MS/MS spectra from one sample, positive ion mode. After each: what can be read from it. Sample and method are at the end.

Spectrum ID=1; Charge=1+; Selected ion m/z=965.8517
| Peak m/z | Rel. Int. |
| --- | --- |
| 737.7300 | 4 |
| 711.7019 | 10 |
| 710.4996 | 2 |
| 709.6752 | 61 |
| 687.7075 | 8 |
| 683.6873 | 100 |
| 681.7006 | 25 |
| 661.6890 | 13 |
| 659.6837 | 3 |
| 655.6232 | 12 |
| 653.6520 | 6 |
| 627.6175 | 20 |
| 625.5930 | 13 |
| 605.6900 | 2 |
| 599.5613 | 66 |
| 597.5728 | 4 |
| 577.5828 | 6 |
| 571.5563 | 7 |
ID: Composition C61H114NaO6+; not identified further. Another ion of the same compound would help confirm this. Observed at 29.5 min.

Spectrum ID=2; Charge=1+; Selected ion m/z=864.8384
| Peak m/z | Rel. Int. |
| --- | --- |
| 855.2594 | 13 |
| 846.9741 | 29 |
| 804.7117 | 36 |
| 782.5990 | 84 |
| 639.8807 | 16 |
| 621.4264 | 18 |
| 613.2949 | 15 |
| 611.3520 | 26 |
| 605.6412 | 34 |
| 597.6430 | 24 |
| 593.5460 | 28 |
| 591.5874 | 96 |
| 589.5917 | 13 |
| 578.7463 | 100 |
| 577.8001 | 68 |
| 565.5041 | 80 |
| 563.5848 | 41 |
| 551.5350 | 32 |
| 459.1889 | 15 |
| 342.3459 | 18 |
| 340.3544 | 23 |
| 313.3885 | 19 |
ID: Tentative composition C55H110NO5+. A better scan would help confirm this. Observed at 29.5 min.

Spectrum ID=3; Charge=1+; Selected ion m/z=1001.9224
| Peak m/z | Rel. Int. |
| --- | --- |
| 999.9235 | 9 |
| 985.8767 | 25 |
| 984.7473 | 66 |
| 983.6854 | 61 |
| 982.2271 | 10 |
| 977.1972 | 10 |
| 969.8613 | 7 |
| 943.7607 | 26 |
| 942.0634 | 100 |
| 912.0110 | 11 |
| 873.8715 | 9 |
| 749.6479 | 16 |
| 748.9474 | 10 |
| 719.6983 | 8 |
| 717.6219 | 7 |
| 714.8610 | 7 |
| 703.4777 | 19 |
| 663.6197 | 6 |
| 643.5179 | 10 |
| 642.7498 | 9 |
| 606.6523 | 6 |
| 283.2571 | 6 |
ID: Tentative composition C63H121N2O6+. Another ion of the same compound would help confirm this. Observed at 29.6 min.

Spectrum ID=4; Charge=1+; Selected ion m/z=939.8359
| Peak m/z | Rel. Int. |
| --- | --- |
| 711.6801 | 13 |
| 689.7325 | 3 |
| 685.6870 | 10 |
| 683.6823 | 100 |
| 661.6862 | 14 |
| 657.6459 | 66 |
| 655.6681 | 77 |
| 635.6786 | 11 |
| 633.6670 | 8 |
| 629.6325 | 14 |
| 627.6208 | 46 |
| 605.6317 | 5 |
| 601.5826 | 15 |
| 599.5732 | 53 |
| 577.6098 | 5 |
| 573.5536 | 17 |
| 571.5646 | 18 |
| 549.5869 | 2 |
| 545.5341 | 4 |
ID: Tentative composition C59H112NaO6+. A better scan would help confirm this. Observed at 29.6 min.

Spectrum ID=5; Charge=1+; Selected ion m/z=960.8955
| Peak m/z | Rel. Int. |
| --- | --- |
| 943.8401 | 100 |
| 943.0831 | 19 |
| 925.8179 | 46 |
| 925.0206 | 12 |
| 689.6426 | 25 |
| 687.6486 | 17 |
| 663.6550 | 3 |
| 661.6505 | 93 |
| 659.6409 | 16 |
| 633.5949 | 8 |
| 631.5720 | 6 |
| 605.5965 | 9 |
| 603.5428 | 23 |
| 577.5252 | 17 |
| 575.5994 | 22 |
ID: Composition C61H118NO6+; not identified further. Observed at 29.6 min.

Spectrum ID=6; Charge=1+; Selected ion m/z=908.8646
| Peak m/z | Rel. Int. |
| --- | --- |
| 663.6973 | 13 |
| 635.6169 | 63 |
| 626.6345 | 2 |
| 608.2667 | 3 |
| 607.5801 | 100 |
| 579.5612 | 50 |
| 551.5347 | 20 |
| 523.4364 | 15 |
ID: Composition C57H114NO6+; not identified further. A better scan would help confirm this. Observed at 29.6 min.

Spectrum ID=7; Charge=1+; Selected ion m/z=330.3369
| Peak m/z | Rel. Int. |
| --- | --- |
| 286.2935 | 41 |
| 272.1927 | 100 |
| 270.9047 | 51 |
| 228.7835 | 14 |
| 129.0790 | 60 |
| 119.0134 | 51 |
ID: Likely formula C20H40O2 ([M+NH4]+, ion C20H44NO2+). Much of the strong signal is not assigned to this ion. Observed at 29.6 min.

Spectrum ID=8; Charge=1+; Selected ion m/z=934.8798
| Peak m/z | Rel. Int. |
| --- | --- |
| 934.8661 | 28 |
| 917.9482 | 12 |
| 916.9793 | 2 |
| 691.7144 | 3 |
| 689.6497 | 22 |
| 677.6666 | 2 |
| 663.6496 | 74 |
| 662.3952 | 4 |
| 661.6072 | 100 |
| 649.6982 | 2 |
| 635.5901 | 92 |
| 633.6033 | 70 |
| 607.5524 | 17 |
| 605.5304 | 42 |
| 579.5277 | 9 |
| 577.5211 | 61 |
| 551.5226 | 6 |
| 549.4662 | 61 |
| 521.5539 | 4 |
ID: Composition C59H116NO6+; not identified further. Observed at 29.7 min.

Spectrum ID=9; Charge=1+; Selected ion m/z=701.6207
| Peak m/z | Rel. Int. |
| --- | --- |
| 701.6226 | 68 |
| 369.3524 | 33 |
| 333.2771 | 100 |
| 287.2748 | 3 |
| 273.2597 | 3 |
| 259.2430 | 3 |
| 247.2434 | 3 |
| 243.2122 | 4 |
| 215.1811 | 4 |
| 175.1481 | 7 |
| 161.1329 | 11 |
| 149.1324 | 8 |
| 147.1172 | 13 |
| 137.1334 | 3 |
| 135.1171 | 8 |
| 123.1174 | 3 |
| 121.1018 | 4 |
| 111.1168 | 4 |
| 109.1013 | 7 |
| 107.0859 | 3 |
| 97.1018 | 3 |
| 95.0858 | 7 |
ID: A weak lead: CE 20:1, C47H82O2, [M+Na]+. Observed at 29.7 min.
Annotated peaks: 95.0858 C7H11+ | 109.1013 C8H13+ | 111.1168 C8H15+ | 135.1171 C10H15+ | 147.1172 C11H15+ | 149.1324 C11H17+ | 161.1329 C12H17+ | 175.1481 C13H19+ | 333.2771 C20H38NaO2+ | 369.3524 C27H45+ | 701.6226 precursor

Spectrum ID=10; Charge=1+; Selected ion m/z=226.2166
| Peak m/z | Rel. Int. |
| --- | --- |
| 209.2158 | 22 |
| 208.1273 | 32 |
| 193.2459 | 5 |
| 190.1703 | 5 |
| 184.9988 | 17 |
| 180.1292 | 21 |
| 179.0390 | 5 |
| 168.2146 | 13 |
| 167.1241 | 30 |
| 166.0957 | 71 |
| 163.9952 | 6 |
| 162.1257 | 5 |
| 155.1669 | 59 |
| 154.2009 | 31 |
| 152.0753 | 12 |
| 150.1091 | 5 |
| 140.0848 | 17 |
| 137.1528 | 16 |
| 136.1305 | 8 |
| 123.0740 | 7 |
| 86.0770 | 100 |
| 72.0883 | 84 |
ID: Tentative composition C14H28NO+. A better scan would help confirm this. Much of the strong signal is not assigned to this ion. Observed at 29.7 min.

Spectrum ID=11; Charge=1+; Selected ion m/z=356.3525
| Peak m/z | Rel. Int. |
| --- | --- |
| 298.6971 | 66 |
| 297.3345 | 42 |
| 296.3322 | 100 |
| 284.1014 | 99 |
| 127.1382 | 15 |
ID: Composition C22H46NO2+; not identified further. Much of the strong signal is not assigned to this ion. Observed at 29.7 min.

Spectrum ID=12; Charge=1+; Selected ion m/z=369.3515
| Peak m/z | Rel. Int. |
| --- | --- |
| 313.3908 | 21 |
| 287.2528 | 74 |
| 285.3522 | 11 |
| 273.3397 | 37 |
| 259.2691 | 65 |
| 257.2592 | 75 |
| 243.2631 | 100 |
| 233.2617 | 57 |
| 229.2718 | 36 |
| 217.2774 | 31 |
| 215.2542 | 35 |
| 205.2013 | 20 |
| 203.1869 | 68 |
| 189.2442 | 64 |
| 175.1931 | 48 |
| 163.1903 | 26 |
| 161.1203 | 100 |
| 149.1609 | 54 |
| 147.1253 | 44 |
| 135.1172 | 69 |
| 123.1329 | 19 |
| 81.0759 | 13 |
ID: Composition C27H45+; not identified further. A better scan would help confirm this. Much of the strong signal is not assigned to this ion. Observed at 29.8 min.

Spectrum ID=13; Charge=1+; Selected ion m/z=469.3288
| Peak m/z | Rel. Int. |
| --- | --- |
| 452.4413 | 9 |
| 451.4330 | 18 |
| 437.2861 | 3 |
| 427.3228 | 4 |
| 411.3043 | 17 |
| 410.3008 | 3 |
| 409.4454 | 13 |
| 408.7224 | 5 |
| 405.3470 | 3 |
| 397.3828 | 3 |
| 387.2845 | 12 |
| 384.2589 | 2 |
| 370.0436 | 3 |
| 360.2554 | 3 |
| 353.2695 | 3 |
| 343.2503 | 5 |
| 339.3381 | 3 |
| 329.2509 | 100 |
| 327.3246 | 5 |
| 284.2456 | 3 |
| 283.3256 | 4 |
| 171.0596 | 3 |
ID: Tentative composition C28H46NaO4+. A better scan would help confirm this. Much of the strong signal is not assigned to this ion. Observed at 29.8 min.

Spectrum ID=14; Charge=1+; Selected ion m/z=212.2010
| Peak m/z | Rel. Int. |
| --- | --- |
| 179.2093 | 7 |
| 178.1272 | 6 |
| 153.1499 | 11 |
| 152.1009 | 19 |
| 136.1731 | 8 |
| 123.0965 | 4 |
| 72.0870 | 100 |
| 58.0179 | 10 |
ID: Tentative composition C13H26NO+. Much of the strong signal is not assigned to this ion. Observed at 29.9 min.

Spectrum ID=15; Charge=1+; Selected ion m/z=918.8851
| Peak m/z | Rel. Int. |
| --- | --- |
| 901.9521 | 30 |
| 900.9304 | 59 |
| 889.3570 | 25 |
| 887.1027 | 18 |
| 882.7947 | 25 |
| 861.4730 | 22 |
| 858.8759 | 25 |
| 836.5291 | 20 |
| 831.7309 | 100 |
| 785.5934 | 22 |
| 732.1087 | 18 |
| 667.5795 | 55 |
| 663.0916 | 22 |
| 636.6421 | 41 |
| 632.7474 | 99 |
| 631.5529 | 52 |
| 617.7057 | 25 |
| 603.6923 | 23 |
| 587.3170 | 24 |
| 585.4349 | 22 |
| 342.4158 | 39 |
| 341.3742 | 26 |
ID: Tentative composition C59H116NO5+. A better scan would help confirm this. Observed at 29.9 min.

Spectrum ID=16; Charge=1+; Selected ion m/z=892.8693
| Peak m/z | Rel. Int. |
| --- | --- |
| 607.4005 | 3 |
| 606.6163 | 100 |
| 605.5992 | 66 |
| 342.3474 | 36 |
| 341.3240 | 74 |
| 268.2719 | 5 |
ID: Tentative composition C57H114NO5+. Observed at 29.9 min.

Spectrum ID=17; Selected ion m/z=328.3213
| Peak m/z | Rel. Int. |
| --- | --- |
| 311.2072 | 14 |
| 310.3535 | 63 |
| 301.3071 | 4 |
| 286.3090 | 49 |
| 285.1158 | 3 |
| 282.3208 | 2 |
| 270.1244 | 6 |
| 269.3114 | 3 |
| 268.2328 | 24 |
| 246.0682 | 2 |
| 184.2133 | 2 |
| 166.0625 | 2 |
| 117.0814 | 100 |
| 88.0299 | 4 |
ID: Composition C20H42NO2+; not identified further. A better scan would help confirm this. Much of the strong signal is not assigned to this ion. Observed at 29.9 min.

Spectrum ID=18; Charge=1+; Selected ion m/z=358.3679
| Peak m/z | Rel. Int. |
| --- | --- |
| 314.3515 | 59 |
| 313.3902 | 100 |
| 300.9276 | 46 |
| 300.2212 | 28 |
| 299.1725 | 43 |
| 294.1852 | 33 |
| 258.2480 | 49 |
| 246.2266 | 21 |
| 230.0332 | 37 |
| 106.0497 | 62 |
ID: Tentative composition C22H48NO2+. Observed at 29.9 min.

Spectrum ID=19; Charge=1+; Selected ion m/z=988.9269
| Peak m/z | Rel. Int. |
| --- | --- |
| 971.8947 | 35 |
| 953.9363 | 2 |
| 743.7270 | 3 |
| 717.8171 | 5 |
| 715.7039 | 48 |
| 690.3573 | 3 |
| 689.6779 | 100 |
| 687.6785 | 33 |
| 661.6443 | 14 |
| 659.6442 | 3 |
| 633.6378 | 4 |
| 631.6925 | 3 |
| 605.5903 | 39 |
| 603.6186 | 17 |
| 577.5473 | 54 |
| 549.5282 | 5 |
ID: Composition C63H122NO6+; not identified further. A better scan would help confirm this. Observed at 29.9 min.

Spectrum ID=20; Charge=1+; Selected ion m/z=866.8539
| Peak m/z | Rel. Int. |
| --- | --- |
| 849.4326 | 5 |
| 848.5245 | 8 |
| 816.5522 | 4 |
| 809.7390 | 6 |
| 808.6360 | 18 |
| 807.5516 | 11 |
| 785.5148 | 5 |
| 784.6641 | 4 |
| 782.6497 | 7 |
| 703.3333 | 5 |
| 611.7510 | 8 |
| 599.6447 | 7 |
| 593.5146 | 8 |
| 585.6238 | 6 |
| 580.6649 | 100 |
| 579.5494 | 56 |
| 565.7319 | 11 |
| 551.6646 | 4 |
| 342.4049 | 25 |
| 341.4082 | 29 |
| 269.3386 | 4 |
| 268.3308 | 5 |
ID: Tentative composition C55H112NO5+. A better scan would help confirm this. Observed at 30.0 min.

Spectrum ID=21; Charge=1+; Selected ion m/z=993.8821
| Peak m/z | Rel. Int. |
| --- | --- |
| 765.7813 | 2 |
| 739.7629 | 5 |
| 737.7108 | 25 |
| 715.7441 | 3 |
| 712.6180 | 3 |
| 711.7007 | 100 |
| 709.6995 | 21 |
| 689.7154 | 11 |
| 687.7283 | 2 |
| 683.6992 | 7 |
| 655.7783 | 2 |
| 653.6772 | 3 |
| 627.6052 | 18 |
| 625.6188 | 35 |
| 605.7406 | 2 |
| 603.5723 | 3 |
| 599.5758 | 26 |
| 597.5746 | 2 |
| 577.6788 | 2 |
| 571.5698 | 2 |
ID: Tentative composition C63H118NaO6+. Observed at 30.0 min.
Annotated peaks: 627.6052 C41H80NaO2+ | 689.7154 C47H93O2+

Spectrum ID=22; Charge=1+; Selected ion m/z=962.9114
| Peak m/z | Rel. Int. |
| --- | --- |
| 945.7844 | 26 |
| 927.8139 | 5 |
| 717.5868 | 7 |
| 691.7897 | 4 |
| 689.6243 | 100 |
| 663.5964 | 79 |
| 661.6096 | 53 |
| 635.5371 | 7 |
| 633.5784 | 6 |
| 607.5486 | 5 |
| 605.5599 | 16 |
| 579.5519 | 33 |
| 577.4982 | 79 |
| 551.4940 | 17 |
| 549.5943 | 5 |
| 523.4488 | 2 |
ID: Composition C61H120NO6+; not identified further. Much of the strong signal is not assigned to this ion. Observed at 30.0 min.

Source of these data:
Source: Homo sapiens
Mass spectrometer: LTQ Orbitrap Velos
Preparation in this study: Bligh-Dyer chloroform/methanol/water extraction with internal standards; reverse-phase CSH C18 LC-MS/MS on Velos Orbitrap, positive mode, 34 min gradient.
This injection: time: 48 h; material: cells; strain: HEK293T
Dataset: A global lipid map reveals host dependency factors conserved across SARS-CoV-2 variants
